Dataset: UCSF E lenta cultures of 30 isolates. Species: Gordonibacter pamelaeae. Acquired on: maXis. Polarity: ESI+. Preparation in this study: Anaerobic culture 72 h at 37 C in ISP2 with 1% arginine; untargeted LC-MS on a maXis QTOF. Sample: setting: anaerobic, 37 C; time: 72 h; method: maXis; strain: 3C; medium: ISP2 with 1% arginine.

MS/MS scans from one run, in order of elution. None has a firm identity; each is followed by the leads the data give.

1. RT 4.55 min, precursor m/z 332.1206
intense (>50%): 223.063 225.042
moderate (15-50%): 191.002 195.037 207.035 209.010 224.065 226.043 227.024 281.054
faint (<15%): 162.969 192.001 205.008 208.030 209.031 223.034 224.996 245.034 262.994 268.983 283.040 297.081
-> Reads as siloxane background ion. This scan alone may not settle the call.

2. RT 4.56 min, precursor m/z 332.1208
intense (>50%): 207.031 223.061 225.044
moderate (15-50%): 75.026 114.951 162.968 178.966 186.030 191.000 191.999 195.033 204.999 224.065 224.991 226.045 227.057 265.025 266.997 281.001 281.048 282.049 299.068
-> Reads as siloxane background ion. This scan alone may not settle the call.

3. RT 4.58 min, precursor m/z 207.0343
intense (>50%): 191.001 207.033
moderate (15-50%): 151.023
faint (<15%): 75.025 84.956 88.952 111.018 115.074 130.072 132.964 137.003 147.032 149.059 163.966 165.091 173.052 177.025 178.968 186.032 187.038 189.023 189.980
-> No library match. No formula scored well. Neutral losses: H2O to 189.023.

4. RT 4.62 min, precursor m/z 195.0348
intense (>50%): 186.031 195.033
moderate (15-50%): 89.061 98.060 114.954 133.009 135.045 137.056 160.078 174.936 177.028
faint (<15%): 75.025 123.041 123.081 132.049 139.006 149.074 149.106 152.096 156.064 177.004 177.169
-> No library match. No formula scored well. Small ions: 89.061 C4H9O2+.

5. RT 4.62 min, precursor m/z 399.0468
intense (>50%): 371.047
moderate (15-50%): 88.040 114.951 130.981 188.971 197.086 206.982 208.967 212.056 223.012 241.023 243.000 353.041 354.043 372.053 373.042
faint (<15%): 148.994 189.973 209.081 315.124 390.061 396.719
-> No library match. No formula scored well. Neutral losses: CH2O2 to 353.041. Small ions: 88.040 C3H6NO2+.

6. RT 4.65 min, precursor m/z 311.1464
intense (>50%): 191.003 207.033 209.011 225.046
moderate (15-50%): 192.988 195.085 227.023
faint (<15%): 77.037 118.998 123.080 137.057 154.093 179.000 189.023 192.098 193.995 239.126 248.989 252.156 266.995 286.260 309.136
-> Reads as siloxane background ion. This scan alone may not settle the call.

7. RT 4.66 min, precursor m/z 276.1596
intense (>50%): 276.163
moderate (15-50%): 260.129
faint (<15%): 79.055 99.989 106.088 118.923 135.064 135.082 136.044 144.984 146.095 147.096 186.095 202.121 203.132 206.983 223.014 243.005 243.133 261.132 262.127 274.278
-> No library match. No formula scored well. Small ions: 79.055 C6H7+.

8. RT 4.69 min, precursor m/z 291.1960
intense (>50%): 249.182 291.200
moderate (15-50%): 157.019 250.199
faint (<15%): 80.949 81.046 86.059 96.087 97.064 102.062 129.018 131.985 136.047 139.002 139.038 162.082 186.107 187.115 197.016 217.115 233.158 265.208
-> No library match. No formula scored well. Small ions: 86.059 C4H8NO+, 81.046 C4H5N2+.

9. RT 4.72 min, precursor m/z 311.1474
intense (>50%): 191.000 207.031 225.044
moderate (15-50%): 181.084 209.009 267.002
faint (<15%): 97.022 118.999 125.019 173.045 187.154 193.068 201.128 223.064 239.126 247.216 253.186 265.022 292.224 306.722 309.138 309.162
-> Reads as siloxane background ion. This scan alone may not settle the call.

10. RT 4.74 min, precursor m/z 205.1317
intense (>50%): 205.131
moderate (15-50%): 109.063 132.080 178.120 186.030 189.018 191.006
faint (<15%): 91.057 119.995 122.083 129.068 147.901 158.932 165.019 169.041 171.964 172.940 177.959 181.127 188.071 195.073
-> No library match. No formula scored well. Neutral losses: HCN to 178.120. Small ions: 132.080 C9H10N+.

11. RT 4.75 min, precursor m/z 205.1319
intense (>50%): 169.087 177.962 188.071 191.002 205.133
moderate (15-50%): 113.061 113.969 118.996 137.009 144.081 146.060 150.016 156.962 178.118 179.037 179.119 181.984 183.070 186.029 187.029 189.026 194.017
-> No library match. No formula scored well.

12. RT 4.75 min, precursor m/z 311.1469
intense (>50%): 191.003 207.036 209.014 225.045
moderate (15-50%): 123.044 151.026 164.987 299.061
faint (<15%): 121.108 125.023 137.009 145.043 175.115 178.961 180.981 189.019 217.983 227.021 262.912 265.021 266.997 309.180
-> Reads as siloxane background ion. This scan alone may not settle the call.

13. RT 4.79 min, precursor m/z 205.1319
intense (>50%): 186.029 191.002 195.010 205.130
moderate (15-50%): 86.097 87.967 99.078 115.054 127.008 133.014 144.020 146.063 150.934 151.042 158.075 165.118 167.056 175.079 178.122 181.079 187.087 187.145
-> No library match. No formula scored well. Neutral losses: HCN to 178.122. Small ions: 115.054 C9H7+, 86.097 C5H12N+.

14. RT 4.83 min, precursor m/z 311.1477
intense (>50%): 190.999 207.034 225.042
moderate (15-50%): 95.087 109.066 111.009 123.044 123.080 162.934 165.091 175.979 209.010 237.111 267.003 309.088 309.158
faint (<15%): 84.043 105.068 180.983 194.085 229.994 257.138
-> Reads as siloxane background ion. This scan alone may not settle the call.

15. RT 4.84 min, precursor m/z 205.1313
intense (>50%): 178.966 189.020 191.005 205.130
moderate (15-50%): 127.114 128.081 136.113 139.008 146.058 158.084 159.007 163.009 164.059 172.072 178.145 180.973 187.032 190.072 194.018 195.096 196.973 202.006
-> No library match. No formula scored well. Neutral losses: C3H9N to 146.058.

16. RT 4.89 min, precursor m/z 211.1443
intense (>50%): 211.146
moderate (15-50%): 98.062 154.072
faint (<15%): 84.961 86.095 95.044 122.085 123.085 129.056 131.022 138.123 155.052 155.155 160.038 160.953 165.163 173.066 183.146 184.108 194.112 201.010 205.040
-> Composition C11H19N2O2+; not identified further.

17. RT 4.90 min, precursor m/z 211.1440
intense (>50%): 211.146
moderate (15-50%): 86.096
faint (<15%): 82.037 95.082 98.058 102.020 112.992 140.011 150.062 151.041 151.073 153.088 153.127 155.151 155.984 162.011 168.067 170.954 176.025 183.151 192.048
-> Best ion formula, uncertain: C11H19N2O2+.

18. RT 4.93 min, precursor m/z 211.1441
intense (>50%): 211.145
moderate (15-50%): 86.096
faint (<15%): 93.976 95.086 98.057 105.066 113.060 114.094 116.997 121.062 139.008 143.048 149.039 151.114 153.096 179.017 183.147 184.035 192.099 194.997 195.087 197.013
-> [M+H]+ of C11H18N2O2; a weak lead is Cyclo(proline-leucine), CC(C)CC1NC(=O)C2CCCN2C1=O or something close to it.

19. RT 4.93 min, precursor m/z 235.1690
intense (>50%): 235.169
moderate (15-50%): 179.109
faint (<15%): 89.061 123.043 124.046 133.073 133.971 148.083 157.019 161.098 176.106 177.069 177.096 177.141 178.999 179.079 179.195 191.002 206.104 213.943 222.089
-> Composition C15H23O2+; not identified further. This scan alone may not settle the call.

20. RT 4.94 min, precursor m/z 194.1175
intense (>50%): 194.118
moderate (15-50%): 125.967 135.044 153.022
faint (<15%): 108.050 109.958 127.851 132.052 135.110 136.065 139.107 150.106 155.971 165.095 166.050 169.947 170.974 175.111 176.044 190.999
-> Best ion formula, uncertain: C11H16NO2+.

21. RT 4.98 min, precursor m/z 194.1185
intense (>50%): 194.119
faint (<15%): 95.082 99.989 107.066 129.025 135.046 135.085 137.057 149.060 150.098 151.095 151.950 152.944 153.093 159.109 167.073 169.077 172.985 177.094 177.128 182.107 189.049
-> Composition C11H16NO2+; not identified further. This scan alone may not settle the call.

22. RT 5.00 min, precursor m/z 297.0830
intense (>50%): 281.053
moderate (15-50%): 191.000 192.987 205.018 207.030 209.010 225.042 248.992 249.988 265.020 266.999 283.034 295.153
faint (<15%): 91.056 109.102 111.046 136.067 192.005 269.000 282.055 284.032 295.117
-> Reads as siloxane background ion. This scan alone may not settle the call.
